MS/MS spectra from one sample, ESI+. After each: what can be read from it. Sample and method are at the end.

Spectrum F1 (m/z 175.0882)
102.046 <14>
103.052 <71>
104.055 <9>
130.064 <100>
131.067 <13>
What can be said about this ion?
C10H11N2O+; most likely C10H10N2O as [M+H]+. No structure assigned. Likely class: Indoles and derivatives. This scan alone may not settle the call. Retention time: 472 s.
Annotated peaks: 130.064 C9H8N+ (CH3NO lost); 103.052 C8H7+ (C2H4N2O lost)
Ranked candidates for C10H10N2O [M+H]+: indole-3-acetamide, NC(=O)Cc1c[nH]c2ccccc12: 0.26; N-(1H-indol-3-ylmethyl)formamide, O=CNCc1c[nH]c2ccccc12: 0.06; other: 0.68

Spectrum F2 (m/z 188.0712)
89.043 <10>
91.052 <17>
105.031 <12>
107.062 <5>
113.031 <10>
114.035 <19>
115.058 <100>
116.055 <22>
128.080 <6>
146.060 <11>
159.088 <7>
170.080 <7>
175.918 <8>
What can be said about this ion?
Best ion formula, uncertain: C11H10NO2+. Some main peaks are unassigned, so the spectrum may be mixed. Retention time: 467 s.

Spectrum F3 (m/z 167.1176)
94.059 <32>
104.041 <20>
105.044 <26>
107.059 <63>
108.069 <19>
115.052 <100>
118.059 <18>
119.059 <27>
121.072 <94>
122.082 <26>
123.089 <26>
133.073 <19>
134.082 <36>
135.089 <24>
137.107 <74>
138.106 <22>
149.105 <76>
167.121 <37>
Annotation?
C9H15N2O+; most likely C9H14N2O as [M+H]+. No structure assigned. Some main peaks are unassigned, so the spectrum may be mixed. Retention time: 443 s.

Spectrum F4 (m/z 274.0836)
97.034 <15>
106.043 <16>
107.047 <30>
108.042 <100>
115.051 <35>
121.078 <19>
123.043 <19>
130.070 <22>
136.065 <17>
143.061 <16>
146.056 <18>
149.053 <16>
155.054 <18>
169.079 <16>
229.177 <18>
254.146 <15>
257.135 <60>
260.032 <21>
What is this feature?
Best ion formula, uncertain: C18H12NO2+. This ion alone may not settle the call. Some main peaks are unassigned, so the spectrum may be mixed. Retention time: 466 s.

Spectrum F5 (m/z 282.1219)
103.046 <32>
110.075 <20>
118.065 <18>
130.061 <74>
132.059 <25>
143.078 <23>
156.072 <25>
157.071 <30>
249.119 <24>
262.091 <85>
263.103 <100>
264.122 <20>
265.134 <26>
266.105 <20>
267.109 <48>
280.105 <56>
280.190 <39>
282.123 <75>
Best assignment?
Best ion formula, uncertain: C16H16N3O2+. This ion alone may not settle the call. Retention time: 449 s.

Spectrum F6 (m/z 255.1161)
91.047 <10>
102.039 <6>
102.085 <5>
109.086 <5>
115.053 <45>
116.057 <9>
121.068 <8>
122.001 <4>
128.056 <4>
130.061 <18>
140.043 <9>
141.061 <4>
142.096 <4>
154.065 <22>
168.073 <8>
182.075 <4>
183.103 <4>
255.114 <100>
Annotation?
Not annotated. Retention time: 459 s.

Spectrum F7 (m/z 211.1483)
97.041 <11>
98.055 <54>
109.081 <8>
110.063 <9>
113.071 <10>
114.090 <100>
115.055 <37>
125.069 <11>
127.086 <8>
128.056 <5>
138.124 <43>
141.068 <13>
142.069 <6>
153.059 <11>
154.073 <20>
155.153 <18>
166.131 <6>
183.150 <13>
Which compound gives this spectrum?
No confident match or formula. Retention time: 447 s.

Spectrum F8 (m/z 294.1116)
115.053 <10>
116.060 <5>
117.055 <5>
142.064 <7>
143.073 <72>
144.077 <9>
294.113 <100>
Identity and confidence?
Best ion formula, uncertain: C18H16NO3+. Retention time: 442 s.
Annotated peaks: 294.113 C18H16NO3+ (precursor); 142.064 C10H8N+; 117.055 C5H9O3+; 115.053 C9H7+

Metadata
Organism: Bacteria (unidentified marine isolate)
Acquired on: micrOTOF-Q II
Preparation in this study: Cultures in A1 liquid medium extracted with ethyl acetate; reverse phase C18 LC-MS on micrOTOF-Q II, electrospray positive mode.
Run details: medium: A1 liquid medium; insecticidal activity class: C; material: bacterial culture extract; extract: ethyl acetate; method: C18 reverse phase, ESI positive, micrOTOF-Q II
Dataset: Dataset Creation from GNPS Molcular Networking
